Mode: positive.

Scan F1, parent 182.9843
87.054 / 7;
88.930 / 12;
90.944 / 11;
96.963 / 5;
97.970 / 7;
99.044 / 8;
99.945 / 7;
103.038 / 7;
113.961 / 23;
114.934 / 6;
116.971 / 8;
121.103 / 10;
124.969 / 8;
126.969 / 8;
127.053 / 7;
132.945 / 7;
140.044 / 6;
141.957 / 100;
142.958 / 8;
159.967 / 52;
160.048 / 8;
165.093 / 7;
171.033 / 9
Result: Reads as inorganic or metal-containing ion. Elutes at 0.8 min.

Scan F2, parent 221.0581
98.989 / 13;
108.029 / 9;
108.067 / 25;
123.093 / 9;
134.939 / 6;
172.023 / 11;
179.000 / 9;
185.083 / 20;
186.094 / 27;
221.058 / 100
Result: Composition C10H10ClN4+; not identified further. A better scan would help confirm this. Elutes at 0.8 min.

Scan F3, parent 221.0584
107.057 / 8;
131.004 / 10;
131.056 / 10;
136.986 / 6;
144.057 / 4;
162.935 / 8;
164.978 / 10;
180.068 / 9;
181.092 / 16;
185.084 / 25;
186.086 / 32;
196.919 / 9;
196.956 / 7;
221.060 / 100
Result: Composition C10H10ClN4+; not identified further. A better scan would help confirm this. Elutes at 0.9 min.

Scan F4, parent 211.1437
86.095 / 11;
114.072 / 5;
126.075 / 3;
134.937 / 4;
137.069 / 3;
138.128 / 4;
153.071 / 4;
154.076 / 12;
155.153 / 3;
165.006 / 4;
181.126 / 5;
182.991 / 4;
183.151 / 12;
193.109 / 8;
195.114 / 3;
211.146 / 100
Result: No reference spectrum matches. Formula: undetermined. Small ions: 138.128 C9H16N+, 86.095 C5H12N+. Elutes at 0.9 min.

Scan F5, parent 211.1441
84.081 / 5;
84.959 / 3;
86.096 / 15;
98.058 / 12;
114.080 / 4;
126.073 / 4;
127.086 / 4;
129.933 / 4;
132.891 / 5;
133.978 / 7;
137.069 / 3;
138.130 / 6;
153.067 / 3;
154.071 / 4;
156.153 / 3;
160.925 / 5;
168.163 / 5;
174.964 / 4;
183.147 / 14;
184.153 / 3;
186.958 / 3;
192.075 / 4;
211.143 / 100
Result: [M+H]+ of C11H18N2O2; a weak lead is Cyclo(proline-leucine), CC(C)CC1NC(=O)C2CCCN2C1=O or something close to it. Elutes at 0.9 min.

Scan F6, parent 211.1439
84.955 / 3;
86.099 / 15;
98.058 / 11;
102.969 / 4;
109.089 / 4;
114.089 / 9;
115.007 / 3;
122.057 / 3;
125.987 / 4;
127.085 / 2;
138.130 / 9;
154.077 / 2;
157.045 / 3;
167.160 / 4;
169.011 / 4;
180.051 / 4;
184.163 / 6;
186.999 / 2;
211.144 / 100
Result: Composition C11H19N2O2+; not identified further. Elutes at 0.9 min.

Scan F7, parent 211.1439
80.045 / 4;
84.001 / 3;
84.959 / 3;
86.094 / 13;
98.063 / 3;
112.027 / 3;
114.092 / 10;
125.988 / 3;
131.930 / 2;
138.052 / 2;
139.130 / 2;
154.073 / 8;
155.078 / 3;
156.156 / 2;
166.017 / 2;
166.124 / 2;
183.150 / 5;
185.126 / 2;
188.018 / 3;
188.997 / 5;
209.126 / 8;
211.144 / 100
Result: Composition C11H19N2O2+; not identified further. Elutes at 1.0 min.

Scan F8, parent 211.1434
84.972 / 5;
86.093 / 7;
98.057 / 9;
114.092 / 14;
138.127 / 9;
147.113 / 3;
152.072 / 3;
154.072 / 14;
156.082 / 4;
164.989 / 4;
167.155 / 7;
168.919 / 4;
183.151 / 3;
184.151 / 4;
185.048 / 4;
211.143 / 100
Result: [M+H]+ of C11H18N2O2; a weak lead is Cyclo(proline-leucine), CC(C)CC1NC(=O)C2CCCN2C1=O or something close to it. Class: Carboxylic acids and derivatives. Elutes at 1.0 min.
Peak formulas, by exact mass: 211.143 precursor; 167.155 C10H19N2+ (CO2 lost); 154.072 C7H10N2O2+•; 147.113 C6H15N2O2+ (C5H4 lost); 138.127 C9H16N+ (C2H3NO2 lost); 114.092 C6H12NO+ (C5H7NO lost)
Ranked candidates for C11H18N2O2 [M+H]+: Cyclo(proline-leucine), CC(C)CC1NC(=O)C2CCCN2C1=O, p=0.44; CCCCC1NC(=O)C2CCCN2C1=O, p=0.09; none of these, p=0.47

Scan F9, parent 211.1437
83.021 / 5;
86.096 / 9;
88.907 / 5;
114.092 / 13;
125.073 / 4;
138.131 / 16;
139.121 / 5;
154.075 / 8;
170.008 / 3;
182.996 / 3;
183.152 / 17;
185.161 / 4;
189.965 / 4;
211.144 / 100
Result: Composition C11H19N2O2+; not identified further. Elutes at 1.0 min.

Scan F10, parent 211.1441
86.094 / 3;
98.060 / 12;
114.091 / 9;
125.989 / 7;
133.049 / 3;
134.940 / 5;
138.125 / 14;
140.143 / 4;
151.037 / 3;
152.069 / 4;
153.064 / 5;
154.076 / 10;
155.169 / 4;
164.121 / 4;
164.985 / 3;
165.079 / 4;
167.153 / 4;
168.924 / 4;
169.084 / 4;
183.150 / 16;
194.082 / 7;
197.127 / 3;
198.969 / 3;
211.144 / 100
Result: Composition C11H19N2O2+; not identified further. Elutes at 1.0 min.

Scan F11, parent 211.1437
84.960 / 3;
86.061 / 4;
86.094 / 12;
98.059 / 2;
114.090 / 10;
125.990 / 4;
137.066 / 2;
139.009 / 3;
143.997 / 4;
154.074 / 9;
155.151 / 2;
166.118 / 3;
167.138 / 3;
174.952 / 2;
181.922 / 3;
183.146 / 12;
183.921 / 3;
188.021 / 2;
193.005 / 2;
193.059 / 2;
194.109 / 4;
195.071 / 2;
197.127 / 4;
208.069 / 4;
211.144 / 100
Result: Composition C11H19N2O2+; not identified further. Elutes at 1.0 min.

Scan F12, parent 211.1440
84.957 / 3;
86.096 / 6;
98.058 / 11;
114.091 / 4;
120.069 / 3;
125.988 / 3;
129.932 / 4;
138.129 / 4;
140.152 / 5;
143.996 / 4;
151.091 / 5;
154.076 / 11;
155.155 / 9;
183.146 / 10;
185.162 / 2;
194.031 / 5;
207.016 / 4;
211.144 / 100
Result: Composition C11H19N2O2+; not identified further. Elutes at 1.1 min.

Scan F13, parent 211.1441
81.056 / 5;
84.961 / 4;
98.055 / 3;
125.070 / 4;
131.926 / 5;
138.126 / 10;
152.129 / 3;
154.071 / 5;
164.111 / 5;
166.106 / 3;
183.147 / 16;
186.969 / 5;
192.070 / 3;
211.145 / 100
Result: C11H19N2O2+; most likely C11H18N2O2 as [M+H]+. No structure assigned. Elutes at 1.1 min.

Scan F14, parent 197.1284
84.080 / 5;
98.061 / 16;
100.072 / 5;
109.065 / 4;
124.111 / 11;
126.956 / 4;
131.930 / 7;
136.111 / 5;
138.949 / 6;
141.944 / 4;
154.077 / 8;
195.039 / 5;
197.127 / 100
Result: C10H17N2O2+; most likely C10H16N2O2 as [M+H]+. No structure assigned. Elutes at 1.2 min.
Peak formulas, by exact mass: 197.127 precursor; 136.111 C9H14N+ (CH3NO2 lost); 124.111 C8H14N+ (C2H3NO2 lost); 109.065 C7H9O+ (C3H8N2O lost); 98.061 C5H8NO+ (C5H9NO lost); 84.080 C5H10N+ (C5H7NO2 lost)
Ranked candidates for C10H16N2O2 [M+H]+: Akodionine, CC(C)C1NC(=O)N2C(=O)CCCC12, p=0.07; 3-oxo-2-pyrrolidin-1-ylpiperidine-1-carbaldehyde, O=CN1CCCC(=O)C1N1CCCC1, p=0.04; none of these, p=0.89

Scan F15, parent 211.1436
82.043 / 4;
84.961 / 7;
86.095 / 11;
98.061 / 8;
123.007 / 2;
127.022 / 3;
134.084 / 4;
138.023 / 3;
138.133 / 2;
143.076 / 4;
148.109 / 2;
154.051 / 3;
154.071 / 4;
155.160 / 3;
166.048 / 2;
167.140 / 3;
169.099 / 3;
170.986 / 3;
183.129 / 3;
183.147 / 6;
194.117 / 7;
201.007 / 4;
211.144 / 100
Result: Tentative composition C11H19N2O2+. Elutes at 1.2 min.

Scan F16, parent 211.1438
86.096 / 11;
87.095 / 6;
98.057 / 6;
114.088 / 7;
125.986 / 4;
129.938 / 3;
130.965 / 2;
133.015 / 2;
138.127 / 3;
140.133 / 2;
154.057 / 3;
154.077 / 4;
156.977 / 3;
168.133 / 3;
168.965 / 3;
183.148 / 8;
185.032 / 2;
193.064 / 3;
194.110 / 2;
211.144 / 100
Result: [M+H]+ of C11H18N2O2; a weak lead is Cyclo(proline-leucine), CC(C)CC1NC(=O)C2CCCN2C1=O or something close to it. Elutes at 1.2 min.

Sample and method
Instrument: maXis
Method: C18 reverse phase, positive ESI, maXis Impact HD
Run type: blank
Project: HMP cultures full set
